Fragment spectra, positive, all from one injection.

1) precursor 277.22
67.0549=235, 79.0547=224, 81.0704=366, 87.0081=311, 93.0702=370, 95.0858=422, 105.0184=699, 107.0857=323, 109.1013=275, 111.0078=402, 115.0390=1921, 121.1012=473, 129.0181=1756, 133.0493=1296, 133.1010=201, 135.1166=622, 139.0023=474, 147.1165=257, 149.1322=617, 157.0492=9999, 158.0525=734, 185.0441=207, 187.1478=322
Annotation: No confident match or formula. RT = 2495 s

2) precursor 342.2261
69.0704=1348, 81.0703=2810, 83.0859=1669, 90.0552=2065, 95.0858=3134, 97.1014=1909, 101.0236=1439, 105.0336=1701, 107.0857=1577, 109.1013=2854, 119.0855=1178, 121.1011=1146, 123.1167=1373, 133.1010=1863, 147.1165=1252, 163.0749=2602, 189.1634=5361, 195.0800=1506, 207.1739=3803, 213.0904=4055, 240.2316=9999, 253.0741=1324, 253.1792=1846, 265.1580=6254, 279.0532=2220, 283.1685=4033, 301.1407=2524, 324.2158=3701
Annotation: By mass alone: 147.1165 C11H15+, 133.1010 C10H13+, 123.1167 C9H15+, 119.0855 C9H11+, 109.1013 C8H13+, 107.0857 C8H11+, 101.0236 C4H5O3+, 97.1014 C7H13+, 95.0858 C7H11+, 90.0552 C3H8NO2+. RT = 2493 s

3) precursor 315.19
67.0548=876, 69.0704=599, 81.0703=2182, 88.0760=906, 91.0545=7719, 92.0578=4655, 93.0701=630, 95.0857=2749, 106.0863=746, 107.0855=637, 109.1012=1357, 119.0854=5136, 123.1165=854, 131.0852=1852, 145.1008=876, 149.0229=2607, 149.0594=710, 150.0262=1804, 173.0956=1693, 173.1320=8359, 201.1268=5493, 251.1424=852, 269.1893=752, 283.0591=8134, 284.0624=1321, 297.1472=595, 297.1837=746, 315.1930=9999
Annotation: By mass alone: 173.1320 C13H17+, 145.1008 C11H13+, 131.0852 C10H11+, 123.1165 C9H15+, 119.0854 C9H11+, 109.1012 C8H13+, 107.0855 C8H11+, 106.0863 C4H12NO2+, 95.0857 C7H11+, 93.0701 C7H9+, 91.0545 C7H7+, 88.0760 C4H10NO+. Often a marker: 91.0545 (benzyl or tropylium); isomers are possible. RT = 2500 s

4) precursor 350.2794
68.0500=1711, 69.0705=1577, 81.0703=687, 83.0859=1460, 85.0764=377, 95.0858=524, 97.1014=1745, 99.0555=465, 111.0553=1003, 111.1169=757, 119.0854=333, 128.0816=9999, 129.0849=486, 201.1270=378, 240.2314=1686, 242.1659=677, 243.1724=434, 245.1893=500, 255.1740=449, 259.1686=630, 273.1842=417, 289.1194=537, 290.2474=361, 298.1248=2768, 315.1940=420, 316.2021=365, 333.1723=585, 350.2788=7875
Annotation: By mass alone: 128.0816 C5H10N3O+, 111.1169 C8H15+, 111.0553 C5H7N2O+, 97.1014 C7H13+, 95.0858 C7H11+. RT = 2494 s

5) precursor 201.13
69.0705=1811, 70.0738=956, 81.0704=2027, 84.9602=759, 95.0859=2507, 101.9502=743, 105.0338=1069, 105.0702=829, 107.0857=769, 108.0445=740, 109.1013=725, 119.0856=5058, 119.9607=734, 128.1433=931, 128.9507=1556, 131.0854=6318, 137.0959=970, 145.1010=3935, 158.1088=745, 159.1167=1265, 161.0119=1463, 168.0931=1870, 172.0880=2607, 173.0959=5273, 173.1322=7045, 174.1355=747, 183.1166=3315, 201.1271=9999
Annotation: By mass alone: 128.1433 C8H18N+, 109.1013 C8H13+, 95.0859 C7H11+. RT = 2489 s

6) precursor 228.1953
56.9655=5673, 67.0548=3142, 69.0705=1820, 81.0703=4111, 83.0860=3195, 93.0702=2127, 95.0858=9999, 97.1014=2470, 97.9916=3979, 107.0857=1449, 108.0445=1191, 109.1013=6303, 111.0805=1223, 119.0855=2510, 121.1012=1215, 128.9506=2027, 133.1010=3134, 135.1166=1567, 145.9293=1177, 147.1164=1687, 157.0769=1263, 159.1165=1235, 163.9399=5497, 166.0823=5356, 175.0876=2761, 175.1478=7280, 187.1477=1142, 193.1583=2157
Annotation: By mass alone: 111.0805 C7H11O+, 109.1013 C8H13+, 97.1014 C7H13+, 95.0858 C7H11+. RT = 2488 s

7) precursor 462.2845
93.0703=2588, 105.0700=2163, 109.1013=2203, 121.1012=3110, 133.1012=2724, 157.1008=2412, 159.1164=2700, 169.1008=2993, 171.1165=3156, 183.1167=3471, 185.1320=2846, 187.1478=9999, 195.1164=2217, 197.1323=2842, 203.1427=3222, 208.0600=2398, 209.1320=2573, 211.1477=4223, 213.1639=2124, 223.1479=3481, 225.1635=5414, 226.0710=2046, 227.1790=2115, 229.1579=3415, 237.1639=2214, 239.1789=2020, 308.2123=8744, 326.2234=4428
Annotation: By mass alone: 171.1165 C13H15+, 169.1008 C13H13+, 159.1164 C12H15+, 157.1008 C12H13+, 133.1012 C10H13+, 109.1013 C8H13+, 105.0700 C8H9+. RT = 2496 s

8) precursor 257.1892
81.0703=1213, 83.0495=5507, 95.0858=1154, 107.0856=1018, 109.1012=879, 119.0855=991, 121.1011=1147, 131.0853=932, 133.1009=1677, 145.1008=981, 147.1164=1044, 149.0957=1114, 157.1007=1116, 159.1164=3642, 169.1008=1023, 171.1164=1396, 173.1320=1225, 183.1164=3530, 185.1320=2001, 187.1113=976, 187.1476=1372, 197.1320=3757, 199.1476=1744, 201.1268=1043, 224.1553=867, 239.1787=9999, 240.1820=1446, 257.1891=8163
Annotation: By mass alone: 173.1320 C13H17+, 171.1164 C13H15+, 169.1008 C13H13+, 159.1164 C12H15+, 157.1007 C12H13+, 149.0957 C10H13O+, 147.1164 C11H15+, 145.1008 C11H13+, 133.1009 C10H13+, 131.0853 C10H11+, 119.0855 C9H11+, 109.1012 C8H13+, 107.0856 C8H11+, 95.0858 C7H11+, 81.0703 C6H9+. RT = 2493 s

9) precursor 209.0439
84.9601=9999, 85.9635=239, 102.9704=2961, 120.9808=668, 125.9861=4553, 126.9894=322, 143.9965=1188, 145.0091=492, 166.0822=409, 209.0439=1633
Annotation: Reads as inorganic or metal-containing ion. RT = 2492 s

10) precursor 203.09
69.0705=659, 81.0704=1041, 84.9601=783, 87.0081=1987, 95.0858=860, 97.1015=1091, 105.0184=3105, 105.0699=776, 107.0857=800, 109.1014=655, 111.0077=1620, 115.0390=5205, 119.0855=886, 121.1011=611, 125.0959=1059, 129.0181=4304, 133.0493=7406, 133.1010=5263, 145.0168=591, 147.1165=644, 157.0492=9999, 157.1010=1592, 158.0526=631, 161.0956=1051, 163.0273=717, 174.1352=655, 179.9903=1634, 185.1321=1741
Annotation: By mass alone: 157.1010 C12H13+, 157.0492 C7H9O4+, 133.1010 C10H13+, 133.0493 C5H9O4+, 129.0181 C5H5O4+, 125.0959 C8H13O+, 119.0855 C9H11+, 115.0390 C5H7O3+, 105.0699 C8H9+, 105.0184 C3H5O4+, 97.1015 C7H13+, 95.0858 C7H11+. RT = 2496 s

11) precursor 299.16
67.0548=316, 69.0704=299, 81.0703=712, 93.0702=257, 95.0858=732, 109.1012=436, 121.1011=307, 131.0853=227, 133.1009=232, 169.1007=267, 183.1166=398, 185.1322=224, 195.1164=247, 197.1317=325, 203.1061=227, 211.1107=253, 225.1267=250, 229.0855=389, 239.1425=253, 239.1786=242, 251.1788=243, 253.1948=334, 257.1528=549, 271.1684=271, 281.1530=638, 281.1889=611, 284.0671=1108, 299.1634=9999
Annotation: By mass alone: 133.1009 C10H13+, 131.0853 C10H11+, 109.1012 C8H13+, 95.0858 C7H11+, 93.0702 C7H9+. RT = 2496 s

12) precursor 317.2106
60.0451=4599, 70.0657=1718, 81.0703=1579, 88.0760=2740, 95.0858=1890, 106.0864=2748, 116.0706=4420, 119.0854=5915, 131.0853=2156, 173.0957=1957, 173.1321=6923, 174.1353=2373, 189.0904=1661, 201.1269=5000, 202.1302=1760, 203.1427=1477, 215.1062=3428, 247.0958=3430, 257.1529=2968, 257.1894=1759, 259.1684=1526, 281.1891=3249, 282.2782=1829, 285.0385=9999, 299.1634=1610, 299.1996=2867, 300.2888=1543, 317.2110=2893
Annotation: By mass alone: 173.1321 C13H17+, 131.0853 C10H11+, 119.0854 C9H11+, 116.0706 C5H10NO2+, 106.0864 C4H12NO2+, 95.0858 C7H11+, 88.0760 C4H10NO+. RT = 2497 s

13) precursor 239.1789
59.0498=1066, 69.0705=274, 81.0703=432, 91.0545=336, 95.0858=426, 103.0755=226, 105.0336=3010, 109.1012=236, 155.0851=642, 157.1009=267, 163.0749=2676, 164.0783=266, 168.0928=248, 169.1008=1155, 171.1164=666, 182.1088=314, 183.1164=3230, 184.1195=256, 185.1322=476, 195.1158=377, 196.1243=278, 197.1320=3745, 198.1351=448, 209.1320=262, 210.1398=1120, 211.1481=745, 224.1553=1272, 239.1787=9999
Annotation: By mass alone: 171.1164 C13H15+, 169.1008 C13H13+, 157.1009 C12H13+, 155.0851 C12H11+, 109.1012 C8H13+, 95.0858 C7H11+, 91.0545 C7H7+. RT = 2497 s

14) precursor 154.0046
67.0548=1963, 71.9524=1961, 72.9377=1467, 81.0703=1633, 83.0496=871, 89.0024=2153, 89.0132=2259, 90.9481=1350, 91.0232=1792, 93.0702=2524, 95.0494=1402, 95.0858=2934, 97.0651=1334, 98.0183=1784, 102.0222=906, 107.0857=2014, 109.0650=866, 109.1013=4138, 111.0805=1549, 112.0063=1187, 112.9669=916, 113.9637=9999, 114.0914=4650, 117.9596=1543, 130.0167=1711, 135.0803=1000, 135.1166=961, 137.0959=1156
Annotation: Not annotated. RT = 2491 s

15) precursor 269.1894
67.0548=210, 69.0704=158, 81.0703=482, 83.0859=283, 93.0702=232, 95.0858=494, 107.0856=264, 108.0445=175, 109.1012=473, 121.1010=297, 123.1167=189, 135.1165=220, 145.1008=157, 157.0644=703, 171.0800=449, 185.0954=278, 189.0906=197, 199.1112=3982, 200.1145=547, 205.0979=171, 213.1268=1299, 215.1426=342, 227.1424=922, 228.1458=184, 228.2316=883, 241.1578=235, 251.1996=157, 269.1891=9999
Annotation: By mass alone: 135.1165 C10H15+, 109.1012 C8H13+, 107.0856 C8H11+, 95.0858 C7H11+, 93.0702 C7H9+. RT = 2499 s

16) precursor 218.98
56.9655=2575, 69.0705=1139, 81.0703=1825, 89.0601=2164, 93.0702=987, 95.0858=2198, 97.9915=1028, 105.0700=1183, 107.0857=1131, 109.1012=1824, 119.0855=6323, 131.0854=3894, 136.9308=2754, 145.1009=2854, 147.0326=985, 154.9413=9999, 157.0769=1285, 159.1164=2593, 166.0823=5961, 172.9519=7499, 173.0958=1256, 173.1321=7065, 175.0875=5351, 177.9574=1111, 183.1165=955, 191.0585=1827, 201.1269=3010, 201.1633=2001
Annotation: Unassigned. RT = 2497 s

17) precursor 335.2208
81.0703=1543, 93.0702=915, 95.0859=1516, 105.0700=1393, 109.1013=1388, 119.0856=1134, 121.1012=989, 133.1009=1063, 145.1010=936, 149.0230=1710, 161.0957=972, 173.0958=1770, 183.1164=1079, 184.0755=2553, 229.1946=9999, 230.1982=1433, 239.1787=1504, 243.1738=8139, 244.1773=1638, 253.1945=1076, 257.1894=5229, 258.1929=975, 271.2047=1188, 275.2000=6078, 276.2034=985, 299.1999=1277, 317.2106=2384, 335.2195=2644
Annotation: By mass alone: 145.1010 C11H13+, 133.1009 C10H13+, 119.0856 C9H11+, 109.1013 C8H13+, 105.0700 C8H9+, 95.0859 C7H11+. RT = 2499 s

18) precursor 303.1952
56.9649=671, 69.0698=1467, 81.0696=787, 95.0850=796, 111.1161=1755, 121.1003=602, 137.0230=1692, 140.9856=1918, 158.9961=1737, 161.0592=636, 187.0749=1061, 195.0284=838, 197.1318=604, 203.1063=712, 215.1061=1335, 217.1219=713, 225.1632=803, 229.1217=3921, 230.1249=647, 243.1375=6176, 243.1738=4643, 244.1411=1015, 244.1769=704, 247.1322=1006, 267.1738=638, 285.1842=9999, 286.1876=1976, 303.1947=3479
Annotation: By mass alone: 95.0850 C7H11+, 81.0696 C6H9+, 69.0698 C5H9+. RT = 2499 s

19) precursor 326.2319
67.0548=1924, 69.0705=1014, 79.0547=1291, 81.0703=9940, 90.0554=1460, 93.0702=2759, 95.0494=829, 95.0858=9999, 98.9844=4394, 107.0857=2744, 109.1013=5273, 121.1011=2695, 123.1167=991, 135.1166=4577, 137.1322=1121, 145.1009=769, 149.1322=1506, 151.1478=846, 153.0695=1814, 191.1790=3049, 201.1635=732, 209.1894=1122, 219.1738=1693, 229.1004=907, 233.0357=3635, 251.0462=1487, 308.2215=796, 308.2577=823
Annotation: By mass alone: 151.1478 C11H19+, 149.1322 C11H17+, 137.1322 C10H17+, 135.1166 C10H15+, 123.1167 C9H15+, 109.1013 C8H13+, 107.0857 C8H11+, 95.0858 C7H11+, 95.0494 C6H7O+, 93.0702 C7H9+. RT = 2494 s

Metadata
Species: Aspergillus wentii
Instrument: Q Exactive
Project: FAC-MS A terreus
